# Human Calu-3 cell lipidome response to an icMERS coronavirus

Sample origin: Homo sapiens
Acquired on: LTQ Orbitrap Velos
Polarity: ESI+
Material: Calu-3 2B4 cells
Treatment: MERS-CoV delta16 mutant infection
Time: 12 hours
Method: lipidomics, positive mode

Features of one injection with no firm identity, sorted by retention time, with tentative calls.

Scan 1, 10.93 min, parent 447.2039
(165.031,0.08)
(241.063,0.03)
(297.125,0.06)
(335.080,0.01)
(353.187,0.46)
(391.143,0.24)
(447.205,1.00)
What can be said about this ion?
Losses from the precursor: C4H8 to 391.143. Ranked ion formulas (unconfirmed): C21H37O6P2+ (100% of fragment height).

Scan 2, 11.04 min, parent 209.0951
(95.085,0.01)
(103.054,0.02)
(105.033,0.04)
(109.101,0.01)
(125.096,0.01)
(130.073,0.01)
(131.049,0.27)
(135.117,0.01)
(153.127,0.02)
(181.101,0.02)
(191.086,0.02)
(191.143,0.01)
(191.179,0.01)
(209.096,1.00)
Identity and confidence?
Losses from the precursor: C6H6 to 131.049. [M+H]+ of C15H12O, probably Chalcone, O=C(C=Cc1ccccc1)c1ccccc1. Likely class: Linear 1,3-diarylpropanoids. (p = 0.87).
Possible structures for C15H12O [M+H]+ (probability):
Chalcone, O=C(C=Cc1ccccc1)c1ccccc1: 0.87
not listed: 0.13

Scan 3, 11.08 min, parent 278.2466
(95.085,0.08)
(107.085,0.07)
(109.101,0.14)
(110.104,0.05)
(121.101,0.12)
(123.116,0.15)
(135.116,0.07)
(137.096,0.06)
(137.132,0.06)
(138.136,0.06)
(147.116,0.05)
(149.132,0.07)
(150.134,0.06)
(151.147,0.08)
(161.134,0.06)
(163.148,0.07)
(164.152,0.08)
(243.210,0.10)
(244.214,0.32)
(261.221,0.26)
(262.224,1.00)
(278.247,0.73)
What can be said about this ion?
Losses from the precursor: NH3 to 261.221, H2O + NH3 to 243.210. Best ion formula, uncertain: C18H32NO+. This scan alone may not settle the call.

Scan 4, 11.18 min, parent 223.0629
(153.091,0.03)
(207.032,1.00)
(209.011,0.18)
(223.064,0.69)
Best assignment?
Reads as siloxane background ion. (p = 0.95)

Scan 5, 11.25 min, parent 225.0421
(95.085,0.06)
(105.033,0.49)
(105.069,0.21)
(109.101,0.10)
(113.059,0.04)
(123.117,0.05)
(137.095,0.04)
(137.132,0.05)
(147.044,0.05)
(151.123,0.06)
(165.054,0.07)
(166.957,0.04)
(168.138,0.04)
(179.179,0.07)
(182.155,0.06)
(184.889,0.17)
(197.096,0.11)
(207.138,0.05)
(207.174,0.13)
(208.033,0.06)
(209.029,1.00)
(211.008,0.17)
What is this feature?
Low-mass fragments fit 105.069 C8H9+.

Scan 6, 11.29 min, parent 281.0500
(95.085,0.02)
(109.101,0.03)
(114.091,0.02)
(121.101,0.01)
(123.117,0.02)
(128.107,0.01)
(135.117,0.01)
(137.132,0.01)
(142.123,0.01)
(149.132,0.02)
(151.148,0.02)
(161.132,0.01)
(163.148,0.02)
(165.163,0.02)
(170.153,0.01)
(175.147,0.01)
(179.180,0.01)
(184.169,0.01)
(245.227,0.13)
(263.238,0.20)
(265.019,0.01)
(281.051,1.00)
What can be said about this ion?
No annotation.

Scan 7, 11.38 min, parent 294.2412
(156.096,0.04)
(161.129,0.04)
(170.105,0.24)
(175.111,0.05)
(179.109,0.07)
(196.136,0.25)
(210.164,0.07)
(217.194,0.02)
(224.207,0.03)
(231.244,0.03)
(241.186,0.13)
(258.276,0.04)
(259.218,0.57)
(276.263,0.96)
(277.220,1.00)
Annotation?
Ion formula C18H32NO2+; adduct and structure open. This scan alone may not settle the call. Some main peaks are unassigned, so the spectrum may be mixed.

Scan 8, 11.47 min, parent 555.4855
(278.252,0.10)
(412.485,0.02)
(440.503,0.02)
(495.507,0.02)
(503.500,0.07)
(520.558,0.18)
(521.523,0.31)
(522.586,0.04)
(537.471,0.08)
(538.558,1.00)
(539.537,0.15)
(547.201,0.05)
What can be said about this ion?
Best ion formula, uncertain: C36H63N2O2+. This scan alone may not settle the call. Some main peaks are unassigned, so the spectrum may be mixed.

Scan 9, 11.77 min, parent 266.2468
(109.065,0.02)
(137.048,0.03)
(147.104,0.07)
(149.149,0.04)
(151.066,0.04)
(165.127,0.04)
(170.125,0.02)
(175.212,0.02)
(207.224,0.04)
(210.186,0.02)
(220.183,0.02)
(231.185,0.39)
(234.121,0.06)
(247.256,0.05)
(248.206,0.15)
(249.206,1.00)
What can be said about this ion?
Best ion formula, uncertain: C17H32NO+. This scan alone may not settle the call. Some main peaks are unassigned, so the spectrum may be mixed.

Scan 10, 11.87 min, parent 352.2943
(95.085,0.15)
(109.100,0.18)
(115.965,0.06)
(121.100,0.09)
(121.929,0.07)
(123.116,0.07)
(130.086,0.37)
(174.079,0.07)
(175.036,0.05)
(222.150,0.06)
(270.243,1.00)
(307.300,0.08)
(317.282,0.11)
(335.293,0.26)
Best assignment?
Best ion formula, uncertain: C20H38N3O2+. This scan alone may not settle the call. (p = 0.77)

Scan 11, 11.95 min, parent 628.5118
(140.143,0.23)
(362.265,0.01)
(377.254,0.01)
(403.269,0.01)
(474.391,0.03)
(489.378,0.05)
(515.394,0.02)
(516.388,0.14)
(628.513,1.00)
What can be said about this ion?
Low-mass fragments fit 140.143 C9H18N+. Ranked ion formulas (unconfirmed): C36H70NO7+ (100% of fragment height).

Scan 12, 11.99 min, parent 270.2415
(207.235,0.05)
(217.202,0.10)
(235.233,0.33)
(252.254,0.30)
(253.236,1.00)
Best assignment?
Best ion formula, uncertain: C16H32NO2+. This scan alone may not settle the call. Some main peaks are unassigned, so the spectrum may be mixed.

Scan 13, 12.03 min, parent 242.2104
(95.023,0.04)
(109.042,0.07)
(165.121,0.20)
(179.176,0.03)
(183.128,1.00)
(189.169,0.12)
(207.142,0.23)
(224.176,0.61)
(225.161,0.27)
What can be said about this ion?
Best ion formula, uncertain: C14H28NO2+. This scan alone may not settle the call. Some main peaks are unassigned, so the spectrum may be mixed.

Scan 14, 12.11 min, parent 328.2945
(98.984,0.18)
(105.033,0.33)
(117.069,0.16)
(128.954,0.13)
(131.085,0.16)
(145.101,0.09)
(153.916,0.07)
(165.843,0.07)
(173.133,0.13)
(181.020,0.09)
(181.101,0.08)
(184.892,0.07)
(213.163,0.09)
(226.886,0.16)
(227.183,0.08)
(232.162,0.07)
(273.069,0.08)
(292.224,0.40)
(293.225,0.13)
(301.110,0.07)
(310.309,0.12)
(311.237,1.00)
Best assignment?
Low-mass fragments fit 117.069 C9H9+.

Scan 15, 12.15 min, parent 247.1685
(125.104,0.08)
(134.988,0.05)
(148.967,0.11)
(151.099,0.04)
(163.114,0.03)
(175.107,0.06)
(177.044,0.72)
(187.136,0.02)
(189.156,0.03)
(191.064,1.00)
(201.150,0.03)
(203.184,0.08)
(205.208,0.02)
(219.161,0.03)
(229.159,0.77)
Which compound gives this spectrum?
Losses from the precursor: H2O to 229.159. Ion formula C16H23O2+; adduct and structure open. This scan alone may not settle the call. Some main peaks are unassigned, so the spectrum may be mixed.
